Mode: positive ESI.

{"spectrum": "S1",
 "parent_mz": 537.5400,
 "data": {"135.9713": 3, "159.9743": 2, "249.1349": 2, "281.2966": [18, "C18H37N2+"], "282.2802": [81, "C18H36NO+"], "283.2823": 19, "284.2779": 2, "299.3069": [25, "C18H39N2O+"], "299.3409": 2, "300.3119": 3, "444.7623": 2, "492.8668": 2, "504.3636": 3, "537.5339": [100, "C34H69N2O2+ precursor"]}}
-> Tentatively N-[2-(hexadecanoylamino)ethyl]hexadecanamide, CCCCCCCCCCCCCCCC(=O)NCCNC(=O)CCCCCCCCCCCCCCC or a related isomer (C34H68N2O2, [M+H]+). A better scan would help confirm this. RT 534 s.
Structure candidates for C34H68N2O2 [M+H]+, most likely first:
  0.59 N-[2-(hexadecanoylamino)ethyl]hexadecanamide, CCCCCCCCCCCCCCCC(=O)NCCNC(=O)CCCCCCCCCCCCCCC
  0.41 none of these

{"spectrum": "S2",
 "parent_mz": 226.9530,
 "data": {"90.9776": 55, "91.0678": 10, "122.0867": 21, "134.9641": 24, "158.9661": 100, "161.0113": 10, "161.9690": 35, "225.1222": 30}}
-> Reads as salt cluster ion (C3HO4F3Na3+). A better scan would help confirm this. RT 535 s.

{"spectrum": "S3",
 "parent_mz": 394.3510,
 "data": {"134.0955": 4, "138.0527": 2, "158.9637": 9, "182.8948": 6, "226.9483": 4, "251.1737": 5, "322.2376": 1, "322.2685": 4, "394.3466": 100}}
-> Ion formula probably C28H44N+. A better scan would help confirm this. RT 539 s.

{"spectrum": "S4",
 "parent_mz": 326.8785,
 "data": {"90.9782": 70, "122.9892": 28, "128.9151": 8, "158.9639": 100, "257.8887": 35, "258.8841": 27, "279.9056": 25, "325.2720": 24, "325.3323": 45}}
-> Reads as salt cluster ion (C2H4O4Cl2F3Na3K+). A better scan would help confirm this. RT 544 s.

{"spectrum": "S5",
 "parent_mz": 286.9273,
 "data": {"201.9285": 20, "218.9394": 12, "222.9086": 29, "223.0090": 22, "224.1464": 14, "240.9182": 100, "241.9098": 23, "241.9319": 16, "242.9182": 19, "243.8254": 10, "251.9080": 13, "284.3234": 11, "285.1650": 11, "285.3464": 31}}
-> Reads as inorganic or metal-containing ion. A better scan would help confirm this. RT 550 s.

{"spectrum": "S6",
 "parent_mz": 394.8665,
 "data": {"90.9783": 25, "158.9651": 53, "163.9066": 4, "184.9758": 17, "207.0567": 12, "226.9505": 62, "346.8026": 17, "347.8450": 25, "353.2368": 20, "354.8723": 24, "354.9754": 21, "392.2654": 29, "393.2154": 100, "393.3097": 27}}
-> Reads as inorganic or metal-containing ion. RT 552 s.

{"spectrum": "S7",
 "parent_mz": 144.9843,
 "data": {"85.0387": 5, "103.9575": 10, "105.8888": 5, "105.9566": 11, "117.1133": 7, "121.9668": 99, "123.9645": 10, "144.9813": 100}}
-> No confident match or formula. RT 556 s.

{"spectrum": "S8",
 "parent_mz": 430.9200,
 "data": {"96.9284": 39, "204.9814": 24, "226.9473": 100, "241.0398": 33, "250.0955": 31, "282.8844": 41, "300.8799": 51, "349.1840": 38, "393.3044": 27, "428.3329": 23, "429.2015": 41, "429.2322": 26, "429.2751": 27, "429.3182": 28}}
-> Reads as inorganic or metal-containing ion. A better scan would help confirm this. RT 558 s.

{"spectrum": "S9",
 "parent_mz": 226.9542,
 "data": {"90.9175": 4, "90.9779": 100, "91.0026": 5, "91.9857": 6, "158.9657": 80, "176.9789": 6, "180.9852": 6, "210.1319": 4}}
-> Reads as salt cluster ion (C3HO4F3Na3+). RT 570 s.

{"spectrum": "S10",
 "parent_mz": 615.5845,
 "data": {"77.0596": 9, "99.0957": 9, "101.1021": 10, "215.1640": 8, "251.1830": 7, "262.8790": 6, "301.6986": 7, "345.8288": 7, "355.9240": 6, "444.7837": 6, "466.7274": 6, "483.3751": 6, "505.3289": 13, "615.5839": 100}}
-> Composition C38H76N2NaO2+; not identified further. This ion alone may not settle the call. RT 571 s.

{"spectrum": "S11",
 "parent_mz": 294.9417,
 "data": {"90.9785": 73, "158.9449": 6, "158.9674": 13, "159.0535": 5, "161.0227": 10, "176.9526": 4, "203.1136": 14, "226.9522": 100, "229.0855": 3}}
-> Reads as inorganic or metal-containing ion. RT 576 s.

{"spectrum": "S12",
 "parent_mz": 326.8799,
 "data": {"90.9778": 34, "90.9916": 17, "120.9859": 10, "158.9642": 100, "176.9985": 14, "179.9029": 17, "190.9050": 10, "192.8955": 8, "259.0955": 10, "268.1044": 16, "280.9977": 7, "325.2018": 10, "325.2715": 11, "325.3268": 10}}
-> Reads as salt cluster ion (C2H6O6Cl2Na4K+). A better scan would help confirm this. RT 578 s.

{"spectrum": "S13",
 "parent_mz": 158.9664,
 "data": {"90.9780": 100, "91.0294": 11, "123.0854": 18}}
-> Reads as salt cluster ion (C2H2O4Na3+). A better scan would help confirm this. RT 578 s.

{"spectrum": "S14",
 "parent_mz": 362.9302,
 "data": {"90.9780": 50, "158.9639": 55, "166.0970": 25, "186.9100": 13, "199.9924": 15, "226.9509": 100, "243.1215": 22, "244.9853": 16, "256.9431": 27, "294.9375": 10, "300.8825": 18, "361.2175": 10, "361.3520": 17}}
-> Reads as inorganic or metal-containing ion. A better scan would help confirm this. RT 584 s.

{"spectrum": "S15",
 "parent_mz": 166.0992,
 "data": {"107.0619": [26, "C6H7N2+ (loss of C2H5NO)"], "124.0909": 29, "138.1021": [30, "C7H12N3+ (loss of CO)"], "166.0974": [100, "C8H12N3O+ precursor"]}}
-> C8H12N3O+; most likely C8H11N3O as [M+H]+. No structure assigned. A better scan would help confirm this. RT 584 s.
Structure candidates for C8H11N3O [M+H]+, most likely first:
  0.05 N-(2,4-diaminophenyl)acetamide, CC(=O)Nc1ccc(N)cc1N
  0.03 CC(=O)Nc1nc(N)ccc1C (in silico)
  0.03 CC(=O)Nc1ccc(C)c(N)n1 (in silico)
  0.89 none of these

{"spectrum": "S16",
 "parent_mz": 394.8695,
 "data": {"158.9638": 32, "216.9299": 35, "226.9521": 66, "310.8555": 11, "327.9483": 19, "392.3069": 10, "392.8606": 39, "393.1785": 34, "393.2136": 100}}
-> Reads as inorganic or metal-containing ion. A better scan would help confirm this. RT 586 s.

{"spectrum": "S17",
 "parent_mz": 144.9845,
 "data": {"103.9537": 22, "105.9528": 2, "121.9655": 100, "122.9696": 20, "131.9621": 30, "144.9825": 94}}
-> Ion formula probably C5H2N2NaS+. Some main peaks are unassigned, so the spectrum may be mixed. RT 588 s.

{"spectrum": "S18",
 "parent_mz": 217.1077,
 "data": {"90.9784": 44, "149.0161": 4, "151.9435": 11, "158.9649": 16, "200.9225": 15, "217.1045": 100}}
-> Reads as inorganic or metal-containing ion. A better scan would help confirm this. RT 590 s.

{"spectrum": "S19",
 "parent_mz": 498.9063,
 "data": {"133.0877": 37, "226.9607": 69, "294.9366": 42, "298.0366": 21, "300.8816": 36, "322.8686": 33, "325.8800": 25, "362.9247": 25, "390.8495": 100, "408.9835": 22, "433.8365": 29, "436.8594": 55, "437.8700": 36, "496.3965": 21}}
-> Reads as inorganic or metal-containing ion. A better scan would help confirm this. RT 590 s.

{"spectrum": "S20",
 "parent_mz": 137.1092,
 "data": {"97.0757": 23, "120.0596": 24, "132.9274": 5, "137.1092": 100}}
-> Ion formula probably C8H13N2+. A better scan would help confirm this. RT 595 s.

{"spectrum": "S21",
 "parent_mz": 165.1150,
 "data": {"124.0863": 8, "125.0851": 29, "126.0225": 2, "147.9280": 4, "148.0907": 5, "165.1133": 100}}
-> Ion formula probably C8H13N4+. A better scan would help confirm this. RT 596 s.

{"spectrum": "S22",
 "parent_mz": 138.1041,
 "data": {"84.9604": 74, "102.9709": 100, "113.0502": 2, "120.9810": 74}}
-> C7H12N3+; most likely C7H11N3 as [M+H]+. No structure assigned. Some main peaks are unassigned, so the spectrum may be mixed. RT 598 s.

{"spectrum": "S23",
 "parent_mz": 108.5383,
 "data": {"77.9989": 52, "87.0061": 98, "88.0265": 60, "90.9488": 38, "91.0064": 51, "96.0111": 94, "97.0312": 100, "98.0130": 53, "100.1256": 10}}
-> Reads as inorganic or metal-containing ion. A better scan would help confirm this. RT 601 s.

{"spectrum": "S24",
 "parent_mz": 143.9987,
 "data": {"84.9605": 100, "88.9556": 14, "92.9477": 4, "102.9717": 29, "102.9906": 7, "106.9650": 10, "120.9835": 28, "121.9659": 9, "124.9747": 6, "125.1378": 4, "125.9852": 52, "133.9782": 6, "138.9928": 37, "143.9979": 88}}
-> Reads as inorganic or metal-containing ion. RT 601 s.

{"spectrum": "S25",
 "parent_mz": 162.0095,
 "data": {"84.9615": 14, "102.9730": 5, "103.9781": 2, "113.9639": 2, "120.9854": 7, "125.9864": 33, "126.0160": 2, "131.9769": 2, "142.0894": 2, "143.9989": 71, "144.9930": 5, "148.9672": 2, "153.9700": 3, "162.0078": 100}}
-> Reads as inorganic or metal-containing ion. RT 601 s.

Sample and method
Sample origin: Homo sapiens
Mass spectrometer: maXis
Study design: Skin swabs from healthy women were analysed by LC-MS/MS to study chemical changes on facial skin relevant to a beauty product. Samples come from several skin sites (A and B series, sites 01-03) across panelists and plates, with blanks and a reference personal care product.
Method: C18 reverse phase, ESI positive, maXis
Material: facial skin swab
Extract: ethanol-water 1:1
Clinical group: healthy
Dataset: Shiseido skin samples
Keywords: skin, beauty products
